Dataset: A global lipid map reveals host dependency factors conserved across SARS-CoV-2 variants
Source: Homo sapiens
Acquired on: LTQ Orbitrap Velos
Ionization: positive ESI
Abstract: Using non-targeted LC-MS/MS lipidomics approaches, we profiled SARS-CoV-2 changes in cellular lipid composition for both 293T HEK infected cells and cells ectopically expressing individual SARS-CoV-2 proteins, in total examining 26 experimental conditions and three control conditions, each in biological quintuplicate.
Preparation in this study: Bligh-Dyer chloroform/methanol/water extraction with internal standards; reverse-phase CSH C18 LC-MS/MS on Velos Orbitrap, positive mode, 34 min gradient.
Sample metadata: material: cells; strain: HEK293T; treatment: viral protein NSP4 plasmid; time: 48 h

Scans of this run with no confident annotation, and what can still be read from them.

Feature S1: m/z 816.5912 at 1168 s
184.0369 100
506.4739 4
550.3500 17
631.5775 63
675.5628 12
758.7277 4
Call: Best ion formula, uncertain: C48H83NO7P+. This scan alone may not settle the call. Confidence 0.75.
Peak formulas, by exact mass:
- 184.0369 C4H11NO5P+
- 506.4739 C36H60N+

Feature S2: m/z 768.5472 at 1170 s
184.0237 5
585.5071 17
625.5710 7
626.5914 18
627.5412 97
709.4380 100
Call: Best ion formula, uncertain: C43H77NO8P+. The selected precursor is its M+2 isotope peak.

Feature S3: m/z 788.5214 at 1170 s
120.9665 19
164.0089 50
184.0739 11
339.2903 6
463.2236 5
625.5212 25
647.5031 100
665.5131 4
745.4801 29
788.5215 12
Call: Best ion formula, uncertain: C43H76NNaO8P+. Class: Glycerophospholipids. Confidence 0.84.
Peak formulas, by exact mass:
- 164.0089 C2H8NNaO4P+
- 339.2903 C21H39O3+
- 463.2236 C23H37NaO6P+
- 625.5212 C41H69O4+ (loss of C2H7NNaO4P)
- 745.4801 C41H71NaO8P+ (loss of C2H5N)
- 788.5215 C43H76NNaO8P+ (precursor)

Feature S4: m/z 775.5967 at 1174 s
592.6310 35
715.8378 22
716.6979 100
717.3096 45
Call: Best ion formula, uncertain: C42H84N2O8P+. This scan alone may not settle the call. Some main peaks are unassigned, so the spectrum may be mixed.

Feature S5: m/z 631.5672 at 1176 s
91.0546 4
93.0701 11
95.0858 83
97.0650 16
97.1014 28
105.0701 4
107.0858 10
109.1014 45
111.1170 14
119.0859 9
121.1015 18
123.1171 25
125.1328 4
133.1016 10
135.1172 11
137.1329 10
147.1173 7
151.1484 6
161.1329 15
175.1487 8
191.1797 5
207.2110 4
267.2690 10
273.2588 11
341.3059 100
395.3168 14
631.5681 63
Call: Ion C41H75O4+, likely [M+H-H2O]+ of C41H76O5; structure open. Class: Glycerolipids. Confidence 0.91.
Peak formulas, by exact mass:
- 91.0546 C7H7+
- 93.0701 C7H9+
- 95.0858 C7H11+
- 97.0650 C6H9O+
- 97.1014 C7H13+
- 105.0701 C8H9+
- 107.0858 C8H11+
- 109.1014 C8H13+
- 111.1170 C8H15+
- 119.0859 C9H11+
- 121.1015 C9H13+
- 123.1171 C9H15+
- 125.1328 C9H17+
- 133.1016 C10H13+
- 135.1172 C10H15+
- 137.1329 C10H17+
- 147.1173 C11H15+
- 151.1484 C11H19+
- 161.1329 C12H17+
- 175.1487 C13H19+
- 191.1797 C14H23+
- 207.2110 C15H27+
- 267.2690 C18H35O+
- 273.2588 C20H33+
- 341.3059 C21H41O3+
- 395.3168 C24H43O4+
- 631.5681 C41H75O4+ (precursor)

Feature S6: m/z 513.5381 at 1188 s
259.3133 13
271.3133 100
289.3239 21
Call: Reads as inorganic or metal-containing ion. This scan alone may not settle the call. Confidence 0.78.

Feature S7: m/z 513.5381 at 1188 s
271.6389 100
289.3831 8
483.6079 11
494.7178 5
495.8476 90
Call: Reads as inorganic or metal-containing ion. This scan alone may not settle the call. Confidence 0.78.

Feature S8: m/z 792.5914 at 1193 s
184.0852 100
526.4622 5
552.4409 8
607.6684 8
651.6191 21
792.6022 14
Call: Best ion formula, uncertain: C46H83NO7P+.

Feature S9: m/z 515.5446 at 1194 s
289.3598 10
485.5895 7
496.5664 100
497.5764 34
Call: Reads as inorganic or metal-containing ion. Confidence 0.65.

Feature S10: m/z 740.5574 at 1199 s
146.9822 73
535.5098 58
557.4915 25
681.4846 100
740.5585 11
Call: Tentatively the lipid PC O-32:1 (C40H80NO7P, [M+Na]+). Confidence 0.55.
Peak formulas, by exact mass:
- 146.9822 C2H5NaO4P+
- 535.5098 C35H67O3+
- 557.4915 C35H66NaO3+ (loss of C5H14NO4P)
- 681.4846 C37H71NaO7P+ (loss of C3H9N)
- 740.5585 C40H80NNaO7P+ (precursor)

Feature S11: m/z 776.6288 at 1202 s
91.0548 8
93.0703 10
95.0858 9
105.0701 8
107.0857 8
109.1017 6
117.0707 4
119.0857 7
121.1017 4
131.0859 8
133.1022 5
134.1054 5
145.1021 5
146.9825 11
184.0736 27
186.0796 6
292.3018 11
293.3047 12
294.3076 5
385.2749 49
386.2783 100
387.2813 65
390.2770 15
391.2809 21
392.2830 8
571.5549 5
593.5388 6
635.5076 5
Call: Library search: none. No confident formula. By mass alone: 145.1021 C11H13+, 131.0859 C10H11+, 119.0857 C9H11+, 109.1017 C8H13+, 107.0857 C8H11+, 105.0701 C8H9+, 95.0858 C7H11+, 93.0703 C7H9+, 91.0548 C7H7+.

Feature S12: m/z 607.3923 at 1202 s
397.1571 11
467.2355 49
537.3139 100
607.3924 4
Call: Ion C38H56O4P+, likely [M+H]+ of C38H55O4P; structure open. Class: Organic phosphoric acids and derivatives. Confidence 0.88.
Peak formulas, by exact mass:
- 397.1571 C23H26O4P+
- 467.2355 C28H36O4P+ (loss of C10H20)
- 537.3139 C33H46O4P+ (loss of C5H10)
- 607.3924 C38H56O4P+ (precursor)
Candidates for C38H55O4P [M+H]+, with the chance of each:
- CCC(C)(C)c1ccc(OP(=O)(Oc2ccccc2)Oc2ccc(C(C)(C)CC)cc2C(C)(C)CC)c(C(C)(C)CC)c1 (in silico): 0.10
- CCC(C)(C)c1ccc(OP(=O)(Oc2ccc(C(C)(C)CC)cc2)Oc2ccc(C(C)(C)CC)cc2C(C)(C)CC)cc1 (in silico): 0.06
- something else: 0.84

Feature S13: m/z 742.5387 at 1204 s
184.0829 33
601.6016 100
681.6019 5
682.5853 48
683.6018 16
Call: Best ion formula, uncertain: C41H77NO8P+. Some main peaks are unassigned, so the spectrum may be mixed.

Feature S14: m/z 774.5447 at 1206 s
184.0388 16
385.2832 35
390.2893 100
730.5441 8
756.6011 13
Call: Best ion formula, uncertain: C45H77NO7P+. This scan alone may not settle the call. Confidence 0.82.
Peak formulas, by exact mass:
- 184.0388 C11H6NO2+

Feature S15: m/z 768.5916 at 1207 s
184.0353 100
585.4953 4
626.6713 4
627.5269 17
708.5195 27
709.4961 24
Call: Best ion formula, uncertain: C44H83NO7P+.

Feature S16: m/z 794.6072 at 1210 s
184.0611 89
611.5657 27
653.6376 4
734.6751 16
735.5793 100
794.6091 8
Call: Best ion formula, uncertain: C46H85NO7P+. This scan alone may not settle the call. Confidence 0.80.
Peak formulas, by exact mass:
- 184.0611 C8H10NO4+
- 611.5657 C41H73NO2+•
- 794.6091 C46H85NO7P+ (precursor)
